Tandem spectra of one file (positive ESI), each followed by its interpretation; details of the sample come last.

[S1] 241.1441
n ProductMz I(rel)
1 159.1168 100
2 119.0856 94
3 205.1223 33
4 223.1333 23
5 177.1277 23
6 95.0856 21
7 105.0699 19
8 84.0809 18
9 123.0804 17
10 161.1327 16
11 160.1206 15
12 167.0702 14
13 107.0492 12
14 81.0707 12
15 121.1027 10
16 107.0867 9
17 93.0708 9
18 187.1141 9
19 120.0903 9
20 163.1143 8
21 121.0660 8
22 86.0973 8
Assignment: Mass differences fit H2O to 223.1333, 2 H2O to 205.1223, CH2O2 + H2O to 177.1277, C6H10O4 to 95.0856. Fragments with one fitting formula: 161.1327 C12H17+, 121.0660 C8H9O+, 119.0856 C9H11+, 107.0867 C8H11+, 105.0699 C8H9+, 95.0856 C7H11+, 93.0708 C7H9+, 86.0973 C5H12N+, 84.0809 C5H10N+, 81.0707 C6H9+. Commonly read as 84.0809 (lysine or pipecolate immonium), though other structures fit. Retention 178 s.

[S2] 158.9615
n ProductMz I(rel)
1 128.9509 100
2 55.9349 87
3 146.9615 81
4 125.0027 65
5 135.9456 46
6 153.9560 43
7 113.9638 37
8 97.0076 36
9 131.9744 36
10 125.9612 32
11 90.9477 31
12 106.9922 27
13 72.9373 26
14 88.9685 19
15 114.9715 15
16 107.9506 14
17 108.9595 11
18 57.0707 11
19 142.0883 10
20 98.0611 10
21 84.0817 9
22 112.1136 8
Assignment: Reads as inorganic or metal-containing ion. Retention 178 s.

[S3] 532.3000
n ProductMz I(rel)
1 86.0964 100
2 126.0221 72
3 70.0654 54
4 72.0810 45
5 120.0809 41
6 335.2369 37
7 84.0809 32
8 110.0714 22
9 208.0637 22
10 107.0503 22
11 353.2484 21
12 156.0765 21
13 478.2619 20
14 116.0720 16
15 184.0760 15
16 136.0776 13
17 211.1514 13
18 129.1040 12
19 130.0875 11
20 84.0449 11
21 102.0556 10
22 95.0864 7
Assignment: Fragments with one fitting formula: 130.0875 C6H12NO2+, 120.0809 C8H10N+, 116.0720 C5H10NO2+, 107.0503 C7H7O+, 102.0556 C4H8NO2+, 95.0864 C7H11+, 86.0964 C5H12N+, 84.0809 C5H10N+, 84.0449 C4H6NO+, 72.0810 C4H10N+, 70.0654 C4H8N+. Commonly read as 120.0809 (phenylalanine immonium), 84.0809 (lysine or pipecolate immonium), 70.0654 (proline immonium), though other structures fit. Retention 179 s.

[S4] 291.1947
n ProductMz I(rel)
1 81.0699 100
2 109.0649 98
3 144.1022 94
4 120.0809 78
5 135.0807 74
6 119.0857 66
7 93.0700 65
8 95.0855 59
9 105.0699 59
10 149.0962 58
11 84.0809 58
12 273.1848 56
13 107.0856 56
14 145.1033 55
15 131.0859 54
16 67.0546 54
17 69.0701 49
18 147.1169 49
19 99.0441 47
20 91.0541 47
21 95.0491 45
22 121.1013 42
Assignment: Mass differences fit H2O to 273.1848. Fragments with one fitting formula: 147.1169 C11H15+, 131.0859 C10H11+, 121.1013 C9H13+, 119.0857 C9H11+, 107.0856 C8H11+, 105.0699 C8H9+, 95.0855 C7H11+, 93.0700 C7H9+, 91.0541 C7H7+, 84.0809 C5H10N+, 81.0699 C6H9+, 69.0701 C5H9+, 67.0546 C5H7+. Commonly read as 91.0541 (benzyl or tropylium), 84.0809 (lysine or pipecolate immonium), though other structures fit. Retention 180 s.

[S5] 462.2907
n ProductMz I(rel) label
1 150.0584 100 C5H12NO2S+
2 133.0320 43 C5H9O2S+
3 104.0529 40 C4H10NS+
4 56.0500 9 C3H6N+
5 125.0963 6 C8H13O+
6 86.0965 6 C5H12N+
7 151.0621 6
8 102.0550 5 C4H8NO2+
9 97.1012 5 C7H13+
10 189.1124 4
11 99.0804 3
12 71.0858 3
13 72.0810 3
Assignment: Ion formula probably C23H44NO6S+. Retention 180 s.

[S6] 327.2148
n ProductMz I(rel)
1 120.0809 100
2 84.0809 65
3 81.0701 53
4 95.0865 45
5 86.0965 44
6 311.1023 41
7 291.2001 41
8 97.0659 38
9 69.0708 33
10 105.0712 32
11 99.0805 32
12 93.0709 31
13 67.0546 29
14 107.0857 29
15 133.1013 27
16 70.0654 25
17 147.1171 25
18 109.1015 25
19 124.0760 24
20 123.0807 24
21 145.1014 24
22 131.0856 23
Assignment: Fragments with one fitting formula: 147.1171 C11H15+, 145.1014 C11H13+, 133.1013 C10H13+, 131.0856 C10H11+, 120.0809 C8H10N+, 109.1015 C8H13+, 107.0857 C8H11+, 105.0712 C8H9+, 97.0659 C6H9O+, 95.0865 C7H11+, 93.0709 C7H9+, 86.0965 C5H12N+, 84.0809 C5H10N+, 81.0701 C6H9+, 70.0654 C4H8N+, 69.0708 C5H9+, 67.0546 C5H7+. Commonly read as 120.0809 (phenylalanine immonium), 86.0965 (leucine or isoleucine immonium), 84.0809 (lysine or pipecolate immonium), though other structures fit. Retention 180 s.

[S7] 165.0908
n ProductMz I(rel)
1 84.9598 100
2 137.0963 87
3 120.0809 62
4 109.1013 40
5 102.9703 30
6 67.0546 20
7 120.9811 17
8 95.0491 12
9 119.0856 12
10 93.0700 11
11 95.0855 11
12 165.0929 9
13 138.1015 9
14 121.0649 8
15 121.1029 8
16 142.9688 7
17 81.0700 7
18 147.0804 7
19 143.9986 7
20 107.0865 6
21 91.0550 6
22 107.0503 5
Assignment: Mass differences fit CO to 137.0963, CH2O2 to 119.0856. Fragments with one fitting formula: 120.0809 C8H10N+, 119.0856 C9H11+, 109.1013 C8H13+, 107.0865 C8H11+, 95.0855 C7H11+, 93.0700 C7H9+, 91.0550 C7H7+, 81.0700 C6H9+, 67.0546 C5H7+. Commonly read as 120.0809 (phenylalanine immonium), though other structures fit. Retention 180 s.

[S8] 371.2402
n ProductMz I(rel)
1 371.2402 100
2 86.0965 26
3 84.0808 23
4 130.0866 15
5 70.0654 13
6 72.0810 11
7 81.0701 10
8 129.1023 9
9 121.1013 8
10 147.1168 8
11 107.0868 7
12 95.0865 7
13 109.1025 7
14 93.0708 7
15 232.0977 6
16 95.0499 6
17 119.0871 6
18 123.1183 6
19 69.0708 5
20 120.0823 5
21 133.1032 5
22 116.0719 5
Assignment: Fragments with one fitting formula: 147.1168 C11H15+, 121.1013 C9H13+, 116.0719 C5H10NO2+, 109.1025 C8H13+, 107.0868 C8H11+, 95.0865 C7H11+, 95.0499 C6H7O+, 93.0708 C7H9+, 86.0965 C5H12N+, 84.0808 C5H10N+, 81.0701 C6H9+, 72.0810 C4H10N+, 70.0654 C4H8N+, 69.0708 C5H9+. Commonly read as 86.0965 (leucine or isoleucine immonium), 84.0808 (lysine or pipecolate immonium), 70.0654 (proline immonium), though other structures fit. Retention 180 s.

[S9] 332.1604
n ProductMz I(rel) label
1 332.1598 100 C17H22N3O4+ precursor
2 314.1484 9 C17H20N3O3+ (loss of H2O)
3 209.1048 9
4 130.0669 8
5 255.1121 7 C15H15N2O2+ (loss of C2H7NO2)
6 137.0601 6 C8H9O2+
7 210.1126 6 C11H16NO3+
8 86.0965 5 C5H12N+
9 95.0855 5 C7H11+
10 81.0700 5 C6H9+
11 109.1013 5 C8H13+
12 84.0807 4 C5H10N+
13 269.1900 4
14 107.0855 4 C8H11+
15 315.1998 4
16 72.0811 4 C4H10N+
17 123.0443 4 C7H7O2+
18 93.0709 4 C7H9+
19 149.0982 3
20 119.0870 3
21 131.0510 3
22 121.1028 3
Assignment: C17H22N3O4+; most likely C17H21N3O4 as [M+H]+. No structure assigned. A better scan would help confirm this. Retention 181 s.
Ranked candidates for C17H18N2O4 [M+NH4]+: DMCM, CCc1c(C(=O)OC)ncc2[nH]c3cc(OC)c(OC)cc3c12, p=0.15; something else, p=0.85

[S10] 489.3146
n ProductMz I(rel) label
1 86.0965 100 C5H12N+
2 199.1809 30 C11H23N2O+
3 104.0528 30 C4H10NS+
4 120.0809 23 C8H10N+
5 227.1759 20 C12H23N2O2+
6 261.1593 20 C15H21N2O2+
7 233.1646 20 C14H21N2O+
8 70.0654 20 C4H8N+
9 263.1417 18
10 156.0768 17 C6H10N3O2+
11 116.0707 16 C5H10NO2+
12 72.0810 15 C4H10N+
13 110.0714 14 C5H8N3+
14 229.1544 11 C11H21N2O3+
15 84.0810 9 C5H10N+
16 102.0916 7 C5H12NO+
17 87.1008 5
18 56.0503 5 C3H6N+
19 159.1191 5 C9H19S+
20 133.1033 5 C7H17S+
21 130.0880 5
22 145.1029 5
Assignment: Ion formula probably C23H45N4O5S+. Retention 181 s.

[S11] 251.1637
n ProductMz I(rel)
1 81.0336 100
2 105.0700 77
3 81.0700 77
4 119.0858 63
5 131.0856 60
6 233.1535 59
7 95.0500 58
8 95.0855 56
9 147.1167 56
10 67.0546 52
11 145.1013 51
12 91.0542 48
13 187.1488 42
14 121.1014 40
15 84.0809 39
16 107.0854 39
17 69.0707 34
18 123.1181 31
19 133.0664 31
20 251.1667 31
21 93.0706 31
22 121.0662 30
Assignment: Mass differences fit H2O to 233.1535, CH2O2 + H2O to 187.1488. Fragments with one fitting formula: 147.1167 C11H15+, 145.1013 C11H13+, 131.0856 C10H11+, 123.1181 C9H15+, 121.1014 C9H13+, 119.0858 C9H11+, 107.0854 C8H11+, 105.0700 C8H9+, 95.0855 C7H11+, 95.0500 C6H7O+, 93.0706 C7H9+, 91.0542 C7H7+, 84.0809 C5H10N+, 81.0700 C6H9+, 69.0707 C5H9+, 67.0546 C5H7+. Commonly read as 91.0542 (benzyl or tropylium), 84.0809 (lysine or pipecolate immonium), though other structures fit. Retention 182 s.

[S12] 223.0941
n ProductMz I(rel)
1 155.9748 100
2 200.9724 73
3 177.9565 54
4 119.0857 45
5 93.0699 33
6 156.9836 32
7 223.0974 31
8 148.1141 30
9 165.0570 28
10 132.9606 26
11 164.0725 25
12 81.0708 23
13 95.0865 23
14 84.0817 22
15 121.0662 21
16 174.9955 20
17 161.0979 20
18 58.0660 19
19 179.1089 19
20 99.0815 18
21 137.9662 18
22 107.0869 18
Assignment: Fragments with one fitting formula: 107.0869 C8H11+, 99.0815 C6H11O+, 95.0865 C7H11+, 93.0699 C7H9+, 81.0708 C6H9+, 58.0660 C3H8N+. Retention 182 s.

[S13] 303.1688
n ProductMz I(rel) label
1 180.1020 100 C10H14NO2+
2 124.0759 23 C7H10NO+
3 181.1056 12
4 138.0916 3
Assignment: Ion formula probably C17H23N2O3+. Retention 183 s.

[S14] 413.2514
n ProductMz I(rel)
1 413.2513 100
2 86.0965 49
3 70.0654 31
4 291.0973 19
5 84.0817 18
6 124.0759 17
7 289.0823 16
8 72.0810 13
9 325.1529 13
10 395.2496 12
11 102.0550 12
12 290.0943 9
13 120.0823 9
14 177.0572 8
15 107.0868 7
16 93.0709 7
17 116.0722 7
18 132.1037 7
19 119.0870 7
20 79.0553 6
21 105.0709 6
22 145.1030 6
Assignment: Fragments with one fitting formula: 107.0868 C8H11+, 105.0709 C8H9+, 102.0550 C4H8NO2+, 93.0709 C7H9+, 86.0965 C5H12N+, 84.0817 C5H10N+, 79.0553 C6H7+, 72.0810 C4H10N+, 70.0654 C4H8N+. Commonly read as 86.0965 (leucine or isoleucine immonium), 84.0817 (lysine or pipecolate immonium), 70.0654 (proline immonium), though other structures fit. Retention 183 s.

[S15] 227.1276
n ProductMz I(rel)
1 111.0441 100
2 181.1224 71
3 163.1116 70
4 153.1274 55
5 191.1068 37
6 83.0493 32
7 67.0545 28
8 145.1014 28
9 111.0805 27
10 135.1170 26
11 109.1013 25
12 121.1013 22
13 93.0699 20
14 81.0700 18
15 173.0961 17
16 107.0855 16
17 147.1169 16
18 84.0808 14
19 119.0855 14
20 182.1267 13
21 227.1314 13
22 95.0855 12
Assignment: Mass differences fit 2 H2O to 191.1068, CH2O2 to 181.1224, CH2O2 + H2O to 163.1116, C2H2O3 to 153.1274. Fragments with one fitting formula: 147.1169 C11H15+, 135.1170 C10H15+, 121.1013 C9H13+, 119.0855 C9H11+, 109.1013 C8H13+, 107.0855 C8H11+, 95.0855 C7H11+, 93.0699 C7H9+, 84.0808 C5H10N+, 81.0700 C6H9+, 67.0545 C5H7+. Retention 184 s.

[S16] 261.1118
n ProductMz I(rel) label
1 227.1276 100
2 191.1068 58 C12H15O2+ (loss of C3H2O2)
3 181.1248 46
4 113.0597 39 C6H9O2+
5 216.1018 38
6 163.1117 31 C11H15O+ (loss of C4H2O3)
7 243.1011 28 C15H15O3+ (loss of H2O)
8 111.0441 25 C6H7O2+
9 261.1112 19 C15H17O4+ precursor
10 175.0390 16 C10H7O3+ (loss of C5H10O)
11 209.1174 15
12 199.1117 12 C14H15O+ (loss of CH2O3)
13 166.0777 12
14 181.1041 11
15 153.1274 10
16 109.1013 10 C8H13+
17 67.0545 10 C5H7+
18 205.0497 8 C11H9O4+ (loss of C4H8)
19 131.0492 8 C9H7O+
20 95.0491 7 C6H7O+
21 225.0942 7
22 133.0650 7 C9H9O+
Assignment: C15H17O4+; most likely C15H16O4 as [M+H]+. No structure assigned. Retention 184 s.

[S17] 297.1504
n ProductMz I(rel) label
1 279.1405 100 C19H19O2+ (loss of H2O)
2 280.1439 26
3 261.1296 24 C19H17O+ (loss of 2 H2O)
4 107.0493 22 C7H7O+
5 283.1198 9
6 121.0647 9 C8H9O+
7 84.0808 8
8 81.0700 7 C6H9+
9 95.0864 6 C7H11+
10 220.1002 6
11 226.1006 6
12 86.0972 5
13 281.0854 5
14 110.0723 4
15 253.0895 4
16 119.0870 4
17 93.0707 4
18 281.1416 4
19 149.0765 4
20 136.0638 4
21 69.0706 4
22 262.1364 4
Assignment: Ion formula probably C19H21O3+. A better scan would help confirm this. Retention 185 s.
Ranked candidates for C19H20O3 [M+H]+: Cryptotanshinone, CC1COC2=C1C(=O)C(=O)c1c2ccc2c1CCCC2(C)C, p=0.22; CC1CC2=C(O1)C(=O)c1c(ccc3c1CCCC3(C)C)C2=O, p=0.03; something else, p=0.75

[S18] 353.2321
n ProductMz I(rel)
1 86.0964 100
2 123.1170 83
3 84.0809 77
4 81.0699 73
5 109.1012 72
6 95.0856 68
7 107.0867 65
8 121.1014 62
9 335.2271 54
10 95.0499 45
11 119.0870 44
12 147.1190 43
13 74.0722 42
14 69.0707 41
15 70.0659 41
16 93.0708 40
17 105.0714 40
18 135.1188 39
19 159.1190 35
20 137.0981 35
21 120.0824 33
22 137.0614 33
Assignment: Fragments with one fitting formula: 123.1170 C9H15+, 121.1014 C9H13+, 109.1012 C8H13+, 107.0867 C8H11+, 95.0856 C7H11+, 93.0708 C7H9+, 86.0964 C5H12N+, 84.0809 C5H10N+, 81.0699 C6H9+, 74.0722 C2H8N3+, 70.0659 C4H8N+, 69.0707 C5H9+. Commonly read as 86.0964 (leucine or isoleucine immonium), 84.0809 (lysine or pipecolate immonium), 70.0659 (proline immonium), though other structures fit. Retention 185 s.

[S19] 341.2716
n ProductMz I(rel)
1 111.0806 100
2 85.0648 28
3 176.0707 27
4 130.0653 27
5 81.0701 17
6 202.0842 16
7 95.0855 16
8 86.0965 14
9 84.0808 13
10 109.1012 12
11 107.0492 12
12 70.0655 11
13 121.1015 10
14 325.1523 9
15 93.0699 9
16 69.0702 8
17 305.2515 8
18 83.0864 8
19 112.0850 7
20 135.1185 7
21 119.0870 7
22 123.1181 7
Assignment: Fragments with one fitting formula: 130.0653 C9H8N+, 123.1181 C9H15+, 121.1015 C9H13+, 109.1012 C8H13+, 95.0855 C7H11+, 93.0699 C7H9+, 86.0965 C5H12N+, 84.0808 C5H10N+, 83.0864 C6H11+, 81.0701 C6H9+, 70.0655 C4H8N+, 69.0702 C5H9+. Commonly read as 130.0653 (indole methylene), though other structures fit. Retention 185 s.

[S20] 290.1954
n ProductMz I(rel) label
1 273.1847 100
2 81.0700 99 C6H9+
3 119.0857 81 C9H11+
4 131.0858 69 C10H11+
5 93.0699 67 C7H9+
6 105.0698 63 C8H9+
7 95.0855 62 C7H11+
8 109.0648 62 C7H9O+
9 135.0808 59 C9H11O+
10 121.0649 55 C8H9O+
11 121.1013 55 C9H13+
12 133.1013 53 C10H13+
13 109.1010 53 C8H13+
14 84.0809 51
15 107.0854 50 C8H11+
16 149.0962 49 C10H13O+
17 145.1017 47 C11H13+
18 69.0702 44 C5H9+
19 159.1186 42
20 67.0550 40 C5H7+
21 55.0551 39 C4H7+
22 147.1190 39
Assignment: Ion formula probably C14H28NO5+. A better scan would help confirm this. Retention 186 s.

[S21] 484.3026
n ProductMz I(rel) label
1 484.3020 100 C24H42N3O7+ precursor
2 110.0714 51 C5H8N3+
3 156.0768 47 C6H10N3O2+
4 438.2963 11 C23H40N3O5+ (loss of CH2O2)
5 86.0965 8 C5H12N+
6 95.0614 5 C5H7N2+
7 349.1455 5
8 466.2921 5 C24H40N3O6+ (loss of H2O)
9 193.1225 4 C12H17O2+
10 84.0810 4 C5H10N+
11 70.0654 4 C4H8N+
12 112.0871 3 C5H10N3+
13 140.0687 3
14 157.0807 3
15 168.0657 3 C8H10NO3+
16 182.0818 3 C9H12NO3+
17 120.0823 3
18 439.3007 3
19 345.1451 3
20 81.0337 3 C5H5O+
21 138.0933 3
22 72.0816 3 C4H10N+
Assignment: C24H42N3O7+; most likely C24H41N3O7 as [M+H]+. No structure assigned. A better scan would help confirm this. Retention 187 s.

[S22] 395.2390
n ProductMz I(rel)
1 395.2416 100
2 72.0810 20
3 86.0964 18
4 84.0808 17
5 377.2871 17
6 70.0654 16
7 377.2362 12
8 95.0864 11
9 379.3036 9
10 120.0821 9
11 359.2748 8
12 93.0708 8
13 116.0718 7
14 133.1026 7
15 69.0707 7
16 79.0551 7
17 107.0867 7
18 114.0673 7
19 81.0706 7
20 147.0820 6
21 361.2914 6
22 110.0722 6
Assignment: Fragments with one fitting formula: 120.0821 C8H10N+, 116.0718 C5H10NO2+, 107.0867 C8H11+, 95.0864 C7H11+, 93.0708 C7H9+, 86.0964 C5H12N+, 84.0808 C5H10N+, 81.0706 C6H9+, 79.0551 C6H7+, 72.0810 C4H10N+, 70.0654 C4H8N+, 69.0707 C5H9+. Commonly read as 120.0821 (phenylalanine immonium), 86.0964 (leucine or isoleucine immonium), 84.0808 (lysine or pipecolate immonium), though other structures fit. Retention 188 s.

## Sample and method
Sample origin: Mus musculus
MS platform: Q-Exactive
Preparation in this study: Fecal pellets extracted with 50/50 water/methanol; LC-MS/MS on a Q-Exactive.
Latitude and longitude as deposited: 32.84 N, 117.26 W
Medium: high-fat diet
Genotype: LDLR knockout
Time: collection 1
Material: feces
Dose: 4 weeks
Extract: 50/50 water/methanol
Treatment: intermittent hypoxia (IHH)
Cage: 10
Setting: In chamber
Title: Mouse Fecal Metabolites
